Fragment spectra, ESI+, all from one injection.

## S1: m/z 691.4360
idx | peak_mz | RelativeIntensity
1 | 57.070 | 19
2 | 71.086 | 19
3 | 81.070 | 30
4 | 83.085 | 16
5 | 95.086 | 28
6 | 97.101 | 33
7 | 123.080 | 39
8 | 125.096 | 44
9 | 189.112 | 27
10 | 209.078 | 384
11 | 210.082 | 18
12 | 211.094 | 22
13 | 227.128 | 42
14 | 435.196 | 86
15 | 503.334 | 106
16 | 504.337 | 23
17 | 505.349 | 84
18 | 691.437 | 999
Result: Likely formula C37H64O10 ([M+Na]+, ion C37H64NaO10+). This ion alone may not settle the call. Estimated probability 0.72. Observed at 9.0 min.

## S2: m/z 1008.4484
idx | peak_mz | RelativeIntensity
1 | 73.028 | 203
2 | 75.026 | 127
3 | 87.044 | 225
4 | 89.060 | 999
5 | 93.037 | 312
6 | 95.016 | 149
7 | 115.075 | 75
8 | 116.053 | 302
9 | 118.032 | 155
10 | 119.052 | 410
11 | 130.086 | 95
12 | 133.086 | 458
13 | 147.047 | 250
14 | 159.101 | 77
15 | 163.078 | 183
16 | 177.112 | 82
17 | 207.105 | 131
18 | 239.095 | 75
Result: Small ions: 133.086 C6H13O3+, 89.060 C4H9O2+, 87.044 C4H7O2+. Observed at 11.0 min.

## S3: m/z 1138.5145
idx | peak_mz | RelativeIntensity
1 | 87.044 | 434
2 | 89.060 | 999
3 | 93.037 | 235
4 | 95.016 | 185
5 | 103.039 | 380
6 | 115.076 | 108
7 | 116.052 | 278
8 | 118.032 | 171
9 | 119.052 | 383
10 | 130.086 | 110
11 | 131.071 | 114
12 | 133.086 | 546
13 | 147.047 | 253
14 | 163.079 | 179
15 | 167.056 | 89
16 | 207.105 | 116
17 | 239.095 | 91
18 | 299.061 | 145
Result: Small ions: 133.086 C6H13O3+, 89.060 C4H9O2+, 87.044 C4H7O2+. Observed at 11.8 min.

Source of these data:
Source given for the study: built environment
Mass spectrometer: Q Exactive
Extract: 50% ethanol
Method: C18 positive ESI Q Exactive Plus
Title: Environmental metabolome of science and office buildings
